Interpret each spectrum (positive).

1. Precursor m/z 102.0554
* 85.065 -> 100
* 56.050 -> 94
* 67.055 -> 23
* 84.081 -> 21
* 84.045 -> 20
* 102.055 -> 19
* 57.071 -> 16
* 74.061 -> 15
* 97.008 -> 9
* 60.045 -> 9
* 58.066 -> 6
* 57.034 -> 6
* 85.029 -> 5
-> Ion formula C4H8NO2+; adduct and structure open. Possibly formed in the source. It comes off at 131 s.

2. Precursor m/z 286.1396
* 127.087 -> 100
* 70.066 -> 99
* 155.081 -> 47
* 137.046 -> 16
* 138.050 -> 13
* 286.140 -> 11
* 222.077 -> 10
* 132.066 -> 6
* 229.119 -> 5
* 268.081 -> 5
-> [M+H]+ of C12H19N3O5; probably Glycyl-prolyl-hydroxyproline, NCC(=O)N1CCCC1C(=O)N1CC(O)CC1C(=O)O or a near isomer. Likely class: Carboxylic acids and derivatives. Confidence 0.77. It comes off at 135 s.
Peaks: 286.140 C12H20N3O5+ (precursor); 229.119 C10H17N2O4+ (C2H3NO lost); 222.077 C11H12NO4+ (CH8N2O lost); 155.081 C7H11N2O2+; 132.066 C5H10NO3+; 127.087 C6H11N2O+; 70.066 C4H8N+
Structure candidates for C12H19N3O5 [M+H]+, most likely first: Glycyl-prolyl-hydroxyproline, NCC(=O)N1CCCC1C(=O)N1CC(O)CC1C(=O)O, p=77%; Gly-Pro-Hyp, NCC(=O)N1CCCC1C(=O)N1CCC(O)C1C(=O)O, p=3%; other, p=20%

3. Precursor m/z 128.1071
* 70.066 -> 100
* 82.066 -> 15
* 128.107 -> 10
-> Likely formula C7H13NO ([M+H]+, ion C7H14NO+). Confidence 0.75. It comes off at 136 s.
Peaks: 128.107 C7H14NO+ (precursor); 82.066 C5H8N+ (C2H6O lost); 70.066 C4H8N+ (C3H6O lost)
Structure candidates for C7H13NO [M+H]+, most likely first: 1-[(2R)-Pyrrolidin-2-yl]propan-2-one, CC(=O)CC1CCCN1, p=29%; other, p=71%

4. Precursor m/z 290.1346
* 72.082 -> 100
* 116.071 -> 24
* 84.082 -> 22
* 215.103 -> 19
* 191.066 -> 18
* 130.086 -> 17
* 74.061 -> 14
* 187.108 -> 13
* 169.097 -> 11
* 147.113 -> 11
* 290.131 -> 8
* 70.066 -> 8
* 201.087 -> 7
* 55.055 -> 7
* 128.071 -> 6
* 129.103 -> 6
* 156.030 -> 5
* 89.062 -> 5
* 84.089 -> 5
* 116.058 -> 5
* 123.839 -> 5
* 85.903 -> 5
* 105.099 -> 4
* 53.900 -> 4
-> Tentatively Val-Asp-Gly, CC(C)C(N)C(=O)NC(CC(=O)O)C(=O)NCC(=O)O or a related isomer (C11H19N3O6, [M+H]+). Confidence 0.53. It comes off at 136 s.
Peaks: 215.103 C9H15N2O4+ (C2H5NO2 lost); 191.066 C6H11N2O5+ (C5H9NO lost); 187.108 C8H15N2O3+; 169.097 C8H13N2O2+; 156.030 C6H6NO4+; 147.113 C6H15N2O2+; 130.086 C6H12NO2+; 129.103 C6H13N2O+; 128.071 C6H10NO2+; 116.071 C5H10NO2+; 84.082 C5H10N+; 74.061 C3H8NO+; 72.082 C4H10N+; 70.066 C4H8N+; 55.055 C4H7+
Structure candidates for C11H19N3O6 [M+H]+, most likely first: Val-Asp-Gly, CC(C)C(N)C(=O)NC(CC(=O)O)C(=O)NCC(=O)O, p=53%; other, p=47%

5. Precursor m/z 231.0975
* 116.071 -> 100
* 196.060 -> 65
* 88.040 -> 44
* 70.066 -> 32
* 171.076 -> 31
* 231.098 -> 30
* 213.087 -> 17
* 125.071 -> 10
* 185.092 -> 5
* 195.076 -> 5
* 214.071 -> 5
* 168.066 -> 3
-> [M+H]+ of C9H14N2O5; probably Aspartyl-proline, NC(CC(=O)O)C(=O)N1CCCC1C(=O)O or a near isomer. Confidence 0.71. It comes off at 137 s.
Peaks: 231.098 C9H15N2O5+ (precursor); 214.071 C9H12NO5+ (NH3 lost); 213.087 C9H13N2O4+ (H2O lost); 196.060 C9H10NO4+ (H2O + NH3 lost); 195.076 C9H11N2O3+ (2 H2O lost); 185.092 C8H13N2O3+ (CH2O2 lost); 171.076 C7H11N2O3+ (C2H4O2 lost); 125.071 C6H9N2O+; 116.071 C5H10NO2+; 88.040 C3H6NO2+; 70.066 C4H8N+
Structure candidates for C9H14N2O5 [M+H]+, most likely first: Aspartyl-proline, NC(CC(=O)O)C(=O)N1CCCC1C(=O)O, p=71%; other, p=29%

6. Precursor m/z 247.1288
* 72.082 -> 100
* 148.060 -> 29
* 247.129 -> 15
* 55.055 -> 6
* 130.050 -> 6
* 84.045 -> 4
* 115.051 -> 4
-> [M+H]+ of C10H18N2O5; probably Val-Glu, CC(C)C(N)C(=O)NC(CCC(=O)O)C(=O)O or a near isomer. Likely class: Carboxylic acids and derivatives. Confidence 0.83. It comes off at 138 s.
Peaks: 247.129 C10H19N2O5+ (precursor); 148.060 C5H10NO4+ (C5H9NO lost); 130.050 C5H8NO3+; 84.045 C4H6NO+; 72.082 C4H10N+; 55.055 C4H7+
Structure candidates for C10H18N2O5 [M+H]+, most likely first: Val-Glu, CC(C)C(N)C(=O)NC(CCC(=O)O)C(=O)O, p=83%; other, p=17%

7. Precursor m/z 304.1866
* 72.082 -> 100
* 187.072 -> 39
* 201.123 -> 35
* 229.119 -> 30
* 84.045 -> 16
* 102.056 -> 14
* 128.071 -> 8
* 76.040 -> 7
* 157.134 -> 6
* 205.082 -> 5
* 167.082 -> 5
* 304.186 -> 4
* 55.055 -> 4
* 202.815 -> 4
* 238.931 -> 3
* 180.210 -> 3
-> Best ion formula, uncertain: C13H26N3O5+. Confidence 0.66. It comes off at 141 s.
Peaks: 304.186 C13H26N3O5+ (precursor); 229.119 C10H17N2O4+ (C3H9NO lost); 205.082 C7H13N2O5+ (C6H13N lost); 201.123 C9H17N2O3+; 187.072 C7H11N2O4+; 167.082 C8H11N2O2+; 157.134 C8H17N2O+; 128.071 C6H10NO2+; 102.056 C4H8NO2+; 84.045 C4H6NO+; 76.040 C2H6NO2+; 72.082 C4H10N+
Structure candidates for C13H25N3O5 [M+H]+, most likely first: Val-Ser-Val, CC(C)C(N)C(=O)NC(CO)C(=O)NC(C(=O)O)C(C)C, p=9%; Val-Val-Ser, CC(C)C(N)C(=O)NC(C(=O)NC(CO)C(=O)O)C(C)C, p=7%; CC(O)CNC(=O)C(NC(=O)C(N)CCC(=O)O)C(C)C (in silico), p=3%; other, p=81%

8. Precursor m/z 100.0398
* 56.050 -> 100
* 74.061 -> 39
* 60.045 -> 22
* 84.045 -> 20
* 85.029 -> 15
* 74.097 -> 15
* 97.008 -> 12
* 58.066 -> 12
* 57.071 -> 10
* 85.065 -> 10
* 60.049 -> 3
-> Best ion formula, uncertain: C4H6NO2+. Confidence 0.59. It comes off at 142 s.
Peaks: 56.050 C3H6N+ (CO2 lost)

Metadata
Instrument: Q Exactive
Run details: material: sewage sludge; method: iterative inclusion list acquisition
Data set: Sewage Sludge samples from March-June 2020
